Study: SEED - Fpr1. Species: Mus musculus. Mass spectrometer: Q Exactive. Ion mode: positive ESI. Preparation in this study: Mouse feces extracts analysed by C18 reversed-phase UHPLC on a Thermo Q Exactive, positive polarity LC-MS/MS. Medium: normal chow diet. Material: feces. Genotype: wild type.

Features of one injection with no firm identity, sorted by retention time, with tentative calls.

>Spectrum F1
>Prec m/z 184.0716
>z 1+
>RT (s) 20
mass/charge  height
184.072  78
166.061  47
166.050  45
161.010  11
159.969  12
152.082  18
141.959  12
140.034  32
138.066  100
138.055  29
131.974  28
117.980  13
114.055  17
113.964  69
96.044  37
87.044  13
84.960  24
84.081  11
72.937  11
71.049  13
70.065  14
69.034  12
Likely formula C7H9N3O3 ([M+H]+, ion C7H10N3O3+). Estimated probability 0.87.
Peak formulas, by exact mass: 69.034: C4H5O+ loss of C3H5N3O2; 70.065: C4H8N+ loss of C3H2N2O3; 71.049: C4H7O+ loss of C3H3N3O2; 84.081: C5H10N+ loss of C2N2O3; 87.044: C4H7O2+ loss of C3H3N3O; 96.044: C5H6NO+ loss of C2H4N2O2; 114.055: C5H8NO2+ loss of C2H2N2O; 138.066: C6H8N3O+ loss of CH2O2; 140.034: C6H6NO3+ loss of CH4N2; 166.061: C7H8N3O2+ loss of H2O; 184.072: precursor
Chance of each structure for C7H9N3O3 [M+H]+: Cc1nc(N)[nH]c(=O)c1CC(=O)O: 10%; other: 90%

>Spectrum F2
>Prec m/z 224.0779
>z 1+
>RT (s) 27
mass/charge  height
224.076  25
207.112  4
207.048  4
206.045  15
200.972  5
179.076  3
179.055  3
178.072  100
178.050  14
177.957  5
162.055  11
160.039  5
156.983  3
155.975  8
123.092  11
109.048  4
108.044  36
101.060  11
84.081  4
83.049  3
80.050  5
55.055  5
[M+H]+ of C8H9N5O3; a weak lead is N2-Carboxyethyl-guanine, O=C(O)CCNc1nc2nc[nH]c2c(=O)[nH]1 or something close to it. Estimated probability 0.56.
Peak formulas, by exact mass: 55.055: C4H7+ loss of C4H3N5O3; 80.050: C5H6N+ loss of C3H4N4O3; 101.060: C5H9O2+ loss of C3HN5O; 108.044: C6H6NO+ loss of C2H4N4O2; 178.072: C7H8N5O+ loss of CH2O2; 224.076: precursor
Chance of each structure for C8H9N5O3 [M+H]+: 2-[(6-oxo-1,7-dihydropurin-2-yl)amino]propanoic acid, CC(Nc1nc2nc[nH]c2c(=O)[nH]1)C(=O)O: 30%; N2-Carboxyethyl-guanine, O=C(O)CCNc1nc2nc[nH]c2c(=O)[nH]1: 24%; other: 46%

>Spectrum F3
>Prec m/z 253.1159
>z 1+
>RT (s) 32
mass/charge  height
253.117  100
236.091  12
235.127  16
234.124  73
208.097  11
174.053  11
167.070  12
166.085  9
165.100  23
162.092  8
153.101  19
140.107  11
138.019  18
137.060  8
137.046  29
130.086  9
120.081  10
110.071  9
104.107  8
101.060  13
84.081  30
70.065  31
Best ion formula, uncertain: C10H18N2NaO4+. Estimated probability 0.80.
Peak formulas, by exact mass: 70.065: C4H8N+ loss of C6H10NNaO4; 84.081: C5H10N+ loss of C5H8NNaO4; 101.060: C5H9O2+ loss of C5H9N2NaO2; 104.107: C5H14NO+ loss of C5H4NNaO3; 120.081: C8H10N+ loss of C2H8NNaO4; 130.086: C6H12NO2+ loss of C4H6NNaO2; 137.060: C8H9O2+ loss of C2H9N2NaO2; 138.019: C6H4NO3+ loss of C4H14NNaO; 140.107: C8H14NO+ loss of C2H4NNaO3; 162.092: C10H12NO+ loss of H6NNaO3; 165.100: C7H14N2NaO+ loss of C3H4O3; 166.085: C7H13NNaO2+ loss of C3H5NO2; 167.070: C9H11O3+ loss of CH7N2NaO; 253.117: precursor

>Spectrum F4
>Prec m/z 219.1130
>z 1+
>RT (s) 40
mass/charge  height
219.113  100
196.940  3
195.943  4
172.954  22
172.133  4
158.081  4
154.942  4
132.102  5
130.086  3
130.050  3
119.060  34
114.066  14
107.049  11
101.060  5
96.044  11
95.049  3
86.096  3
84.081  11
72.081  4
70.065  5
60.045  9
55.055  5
Best ion formula, uncertain: C12H15N2O2+. Estimated probability 0.55.
Peak formulas, by exact mass: 55.055: C4H7+ loss of C8H8N2O2; 60.045: C2H6NO+ loss of C10H9NO; 70.065: C4H8N+ loss of C8H7NO2; 72.081: C4H10N+ loss of C8H5NO2; 84.081: C5H10N+ loss of C7H5NO2; 95.049: C6H7O+ loss of C6H8N2O; 96.044: C5H6NO+ loss of C7H9NO; 101.060: C5H9O2+ loss of C7H6N2; 107.049: C7H7O+ loss of C5H8N2O; 119.060: C7H7N2+ loss of C5H8O2; 130.086: C6H12NO2+ loss of C6H3N; 219.113: precursor

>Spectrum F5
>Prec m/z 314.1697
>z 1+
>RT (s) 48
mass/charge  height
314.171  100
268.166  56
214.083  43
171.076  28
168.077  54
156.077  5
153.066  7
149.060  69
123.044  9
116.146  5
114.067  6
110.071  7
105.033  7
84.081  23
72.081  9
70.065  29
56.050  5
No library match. Candidate ion formulas, none certain: C14H24N3O5+ (score 0.55, explains 97%). The first would be C14H23N3O5 as [M+H]+. Assuming C14H24N3O5+: peaks explained: 268.166 C13H22N3O3+, 214.083 C8H12N3O4+, 171.076 C7H11N2O3+, 168.077 C7H10N3O2+, 156.077 C6H10N3O2+, 153.066 C7H9N2O2+, 149.060 C9H9O2+, 123.044 C7H7O2+, 114.067 C4H8N3O+, 110.071 C5H8N3+, 105.033 C7H5O+, 84.081 C5H10N+, 72.081 C4H10N+, 70.065 C4H8N+, 56.050 C3H6N+.

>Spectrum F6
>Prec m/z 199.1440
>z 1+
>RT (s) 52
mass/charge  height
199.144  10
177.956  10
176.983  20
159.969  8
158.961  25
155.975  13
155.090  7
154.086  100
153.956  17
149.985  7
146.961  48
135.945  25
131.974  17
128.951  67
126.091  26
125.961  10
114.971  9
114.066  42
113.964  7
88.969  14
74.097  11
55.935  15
Likely formula C10H18N2O2 ([M+H]+, ion C10H19N2O2+). Some main peaks are unassigned, so the spectrum may be mixed.

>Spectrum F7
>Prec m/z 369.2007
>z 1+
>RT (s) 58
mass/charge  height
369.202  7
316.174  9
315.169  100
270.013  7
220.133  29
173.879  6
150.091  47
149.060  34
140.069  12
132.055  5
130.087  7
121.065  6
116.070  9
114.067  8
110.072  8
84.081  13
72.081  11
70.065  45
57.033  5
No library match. Candidate ion formulas, none certain: C18H29N2O6+ (score 0.30, explains 81%). Neutral losses: 3 H2O to 315.169. Small ions: 150.091 C9H12NO+, 130.087 C6H12NO2+, 121.065 C8H9O+, 116.070 C5H10NO2+, 84.081 C5H10N+, 72.081 C4H10N+, 70.065 C4H8N+, 57.033 C3H5O+.

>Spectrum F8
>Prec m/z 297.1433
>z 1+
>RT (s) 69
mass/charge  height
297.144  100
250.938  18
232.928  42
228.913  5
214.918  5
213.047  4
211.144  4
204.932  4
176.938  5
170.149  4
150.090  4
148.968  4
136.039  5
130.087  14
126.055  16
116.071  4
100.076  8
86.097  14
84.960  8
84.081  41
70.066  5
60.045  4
Best ion formula, uncertain: C14H21N2O5+. This scan alone may not settle the call. Estimated probability 0.90.
Peak formulas, by exact mass: 60.045: C2H6NO+; 70.066: C4H8N+; 84.081: C5H10N+; 86.097: C5H12N+; 100.076: C5H10NO+ loss of C9H11NO4; 116.071: C5H10NO2+ loss of C9H11NO3; 126.055: C6H8NO2+ loss of C8H13NO3; 130.087: C6H12NO2+ loss of C8H9NO3; 136.039: C7H6NO2+ loss of C7H15NO3; 150.090: C9H12NO+ loss of C5H9NO4; 211.144: C11H19N2O2+ loss of C3H2O3; 297.144: precursor

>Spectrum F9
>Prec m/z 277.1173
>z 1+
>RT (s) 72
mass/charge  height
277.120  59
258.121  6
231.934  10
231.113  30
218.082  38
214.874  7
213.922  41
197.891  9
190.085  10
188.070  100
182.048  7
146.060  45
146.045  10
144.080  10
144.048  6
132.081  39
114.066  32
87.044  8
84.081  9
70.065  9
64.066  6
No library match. Formula: undetermined. Neutral losses: CH2O2 to 231.113. Small ions: 144.080 C10H10N+, 132.081 C9H10N+, 114.066 C4H8N3O+, 87.044 C4H7O2+, 84.081 C5H10N+, 70.065 C4H8N+.

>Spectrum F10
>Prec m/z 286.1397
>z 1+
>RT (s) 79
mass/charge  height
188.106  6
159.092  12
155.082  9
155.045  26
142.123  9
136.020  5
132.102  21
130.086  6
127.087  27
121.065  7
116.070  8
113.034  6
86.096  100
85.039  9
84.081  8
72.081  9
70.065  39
Likely formula C12H19N3O5 ([M+H]+, ion C12H20N3O5+). Class: Carboxylic acids and derivatives. Estimated probability 0.87.
Peak formulas, by exact mass: 70.065: C4H8N+; 72.081: C4H10N+; 84.081: C5H10N+; 85.039: C3H5N2O+; 86.096: C5H12N+; 113.034: C4H5N2O2+ loss of C8H15NO3; 116.070: C5H10NO2+ loss of C7H10N2O3; 121.065: C8H9O+ loss of C4H11N3O4; 127.087: C6H11N2O+ loss of C6H9NO4; 130.086: C6H12NO2+ loss of C6H8N2O3; 132.102: C6H14NO2+ loss of C6H6N2O3; 142.123: C8H16NO+ loss of C4H4N2O4; 155.045: C6H7N2O3+ loss of C6H13NO2; 155.082: C7H11N2O2+ loss of C5H9NO3; 159.092: C10H11N2+ loss of C2H9NO5
Chance of each structure for C12H19N3O5 [M+H]+: CC(C)CC(NC(=O)CCC1NC(=O)NC1=O)C(=O)O: 25%; other: 75%

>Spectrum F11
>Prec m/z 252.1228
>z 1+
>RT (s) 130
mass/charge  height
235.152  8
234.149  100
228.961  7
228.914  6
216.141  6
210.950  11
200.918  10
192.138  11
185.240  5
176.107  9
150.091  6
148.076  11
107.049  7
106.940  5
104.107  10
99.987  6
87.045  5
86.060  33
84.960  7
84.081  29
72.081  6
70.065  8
Best ion formula, uncertain: C13H18NO4+.

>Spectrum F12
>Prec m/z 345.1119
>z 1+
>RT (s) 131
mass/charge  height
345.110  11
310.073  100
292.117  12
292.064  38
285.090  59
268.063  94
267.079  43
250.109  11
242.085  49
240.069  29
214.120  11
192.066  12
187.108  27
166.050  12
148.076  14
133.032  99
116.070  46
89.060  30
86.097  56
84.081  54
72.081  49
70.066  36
Best ion formula, uncertain: C14H21N2O6S+. Estimated probability 0.50.
Peak formulas, by exact mass: 70.066: C4H8N+; 72.081: C4H10N+; 84.081: C5H10N+; 86.097: C5H12N+; 89.060: C4H9O2+; 116.070: C5H10NO2+; 133.032: C5H9O2S+; 148.076: C9H10NO+ loss of C5H11NO5S; 166.050: C8H8NO3+ loss of C6H13NO3S; 187.108: C8H15N2O3+ loss of C6H6O3S; 192.066: C10H10NO3+ loss of C4H11NO3S; 240.069: C11H14NO3S+ loss of C3H7NO3; 242.085: C11H16NO3S+ loss of C3H5NO3; 267.079: C12H15N2O3S+ loss of C2H6O3; 268.063: C12H14NO4S+ loss of C2H7NO2; 285.090: C12H17N2O4S+ loss of C2H4O2; 292.064: C14H14NO4S+ loss of 2 H2O + NH3; 310.073: C14H16NO5S+ loss of H2O + NH3; 345.110: precursor

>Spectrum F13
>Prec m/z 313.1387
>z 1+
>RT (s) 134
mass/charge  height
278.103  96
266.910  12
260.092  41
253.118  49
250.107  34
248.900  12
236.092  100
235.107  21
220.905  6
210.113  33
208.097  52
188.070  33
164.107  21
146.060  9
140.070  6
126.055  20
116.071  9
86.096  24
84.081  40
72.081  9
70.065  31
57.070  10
Best ion formula, uncertain: C14H21N2O6+. Estimated probability 0.76.
Peak formulas, by exact mass: 57.070: C4H9+; 70.065: C4H8N+; 72.081: C4H10N+; 84.081: C5H10N+; 86.096: C5H12N+; 116.071: C5H10NO2+ loss of C9H11NO4; 126.055: C6H8NO2+ loss of C8H13NO4; 140.070: C7H10NO2+ loss of C7H11NO4; 146.060: C9H8NO+ loss of C5H13NO5; 164.107: C10H14NO+ loss of C4H7NO5; 188.070: C11H10NO2+ loss of C3H11NO4; 208.097: C11H14NO3+ loss of C3H7NO3; 210.113: C11H16NO3+ loss of C3H5NO3; 235.107: C12H15N2O3+ loss of C2H6O3; 236.092: C12H14NO4+ loss of C2H7NO2; 250.107: C13H16NO4+ loss of CH5NO2; 253.118: C12H17N2O4+ loss of C2H4O2; 260.092: C14H14NO4+ loss of 2 H2O + NH3; 278.103: C14H16NO5+ loss of H2O + NH3

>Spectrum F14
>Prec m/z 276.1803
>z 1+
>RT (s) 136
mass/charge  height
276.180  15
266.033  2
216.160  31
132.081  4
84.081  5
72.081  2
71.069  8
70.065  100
Likely formula C13H25NO5 ([M+H]+, ion C13H26NO5+). Estimated probability 0.79.
Peak formulas, by exact mass: 70.065: C4H8N+; 84.081: C5H10N+ loss of C8H16O5; 132.081: C9H10N+ loss of C4H16O5; 216.160: C11H22NO3+ loss of C2H4O2; 276.180: precursor

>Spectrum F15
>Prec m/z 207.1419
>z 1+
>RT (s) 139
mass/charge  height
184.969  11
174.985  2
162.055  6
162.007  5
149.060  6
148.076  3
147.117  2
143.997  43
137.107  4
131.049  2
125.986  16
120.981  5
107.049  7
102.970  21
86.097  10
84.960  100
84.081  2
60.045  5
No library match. Formula: undetermined.

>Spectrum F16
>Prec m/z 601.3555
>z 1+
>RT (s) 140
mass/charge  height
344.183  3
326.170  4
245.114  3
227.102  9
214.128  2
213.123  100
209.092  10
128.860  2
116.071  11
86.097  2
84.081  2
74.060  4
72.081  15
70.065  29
Best ion formula, uncertain: C27H49N6O9+. Estimated probability 0.88.
Peak formulas, by exact mass: 70.065: C4H8N+; 72.081: C4H10N+; 116.071: C5H10NO2+; 209.092: C10H13N2O3+; 213.123: C10H17N2O3+; 227.102: C10H15N2O4+

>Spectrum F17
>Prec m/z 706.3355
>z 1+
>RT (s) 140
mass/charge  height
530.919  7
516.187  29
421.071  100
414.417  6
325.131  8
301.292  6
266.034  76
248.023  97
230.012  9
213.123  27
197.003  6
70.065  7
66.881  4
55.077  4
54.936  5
Best ion formula, uncertain: C30H49N7NaO11+. This ion alone may not settle the call. Estimated probability 0.63.
Peak formulas, by exact mass: 70.065: C4H8N+; 213.123: C10H17N2O3+; 421.071: C13H14N6NaO9+

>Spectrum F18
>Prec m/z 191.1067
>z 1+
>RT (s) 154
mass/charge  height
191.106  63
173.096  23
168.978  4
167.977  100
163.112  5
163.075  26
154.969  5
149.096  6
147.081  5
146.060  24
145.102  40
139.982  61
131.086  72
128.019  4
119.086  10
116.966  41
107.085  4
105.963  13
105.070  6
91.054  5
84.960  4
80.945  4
Composition C12H15O2+; not identified further. This scan alone may not settle the call.

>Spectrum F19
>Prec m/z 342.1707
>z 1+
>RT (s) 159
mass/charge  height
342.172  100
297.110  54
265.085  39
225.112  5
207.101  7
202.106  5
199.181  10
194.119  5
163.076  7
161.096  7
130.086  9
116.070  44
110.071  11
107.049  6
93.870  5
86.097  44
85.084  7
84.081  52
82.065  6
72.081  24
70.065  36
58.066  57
Likely formula C20H24NO4 ([M]+, ion C20H24NO4+). Estimated probability 0.84.
Peak formulas, by exact mass: 58.066: C3H8N+; 70.065: C4H8N+; 72.081: C4H10N+; 82.065: C5H8N+; 84.081: C5H10N+; 86.097: C5H12N+; 107.049: C7H7O+; 116.070: C5H10NO2+; 130.086: C6H12NO2+; 161.096: C11H13O+ loss of C9H11NO3; 163.076: C10H11O2+ loss of C10H13NO2; 207.101: C12H15O3+ loss of C8H9NO; 225.112: C12H17O4+ loss of C8H7N; 342.172: precursor
Chance of each structure: Magnoflorine, COc1cc2c3c(c1[O-])-c1c(ccc(OC)c1O)CC3[N+](C)(C)CC2 as [M]+: 11%; COc1cc2c(cc1O)CC1c3c(cc(O)c(OC)c3-2)CC[N+]1(C)C as [M]+: 7%; CCN1CCc2cc(OC)c(O)c3c2C1Cc1cc(O)c(OC)cc1-3 as [M+H]+: 6%; COc1ccc2c(c1O)-c1c(OC)c(O)cc3c1C(C2)[N+](C)(C)CC3 as [M]+: 5%; COc1cc2c3c(c1O)-c1c(ccc(O)c1OC)CC3[N+](C)(C)CC2 as [M]+: 4%; other: 67%

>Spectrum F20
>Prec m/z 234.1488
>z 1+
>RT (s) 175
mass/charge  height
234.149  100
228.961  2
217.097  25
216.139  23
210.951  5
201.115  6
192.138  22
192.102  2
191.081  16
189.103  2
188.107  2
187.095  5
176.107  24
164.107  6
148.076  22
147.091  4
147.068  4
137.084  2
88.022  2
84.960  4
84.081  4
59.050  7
Composition C14H20NO2+; not identified further. Estimated probability 0.99.
Peak formulas, by exact mass: 59.050: C3H7O+ loss of C11H13NO; 84.081: C5H10N+ loss of C9H10O2; 147.068: C9H9NO+•; 148.076: C9H10NO+ loss of C5H10O; 164.107: C10H14NO+ loss of C4H6O; 176.107: C11H14NO+ loss of C3H6O; 188.107: C12H14NO+ loss of C2H6O; 192.102: C11H14NO2+ loss of C3H6; 192.138: C12H18NO+ loss of C2H2O; 201.115: C13H15NO+•; 216.139: C14H18NO+ loss of H2O; 234.149: precursor

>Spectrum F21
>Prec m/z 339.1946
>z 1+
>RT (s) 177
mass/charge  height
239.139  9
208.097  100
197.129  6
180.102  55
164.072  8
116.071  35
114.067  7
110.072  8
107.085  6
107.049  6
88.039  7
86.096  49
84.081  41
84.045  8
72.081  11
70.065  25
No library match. Formula: undetermined. Small ions: 116.071 C5H10NO2+, 107.085 C8H11+, 107.049 C7H7O+, 88.039 C3H6NO2+, 86.096 C5H12N+, 84.081 C5H10N+, 84.045 C4H6NO+, 72.081 C4H10N+, 70.065 C4H8N+.

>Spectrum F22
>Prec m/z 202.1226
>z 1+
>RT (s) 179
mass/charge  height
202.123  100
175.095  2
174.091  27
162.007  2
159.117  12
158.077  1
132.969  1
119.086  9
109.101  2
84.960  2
Best ion formula, uncertain: C13H16NO+. Estimated probability 0.88.
Peak formulas, by exact mass: 109.101: C8H13+ loss of C5H3NO; 119.086: C9H11+ loss of C4H5NO; 159.117: C12H15+ loss of HNCO; 174.091: C11H12NO+ loss of C2H4; 202.123: precursor
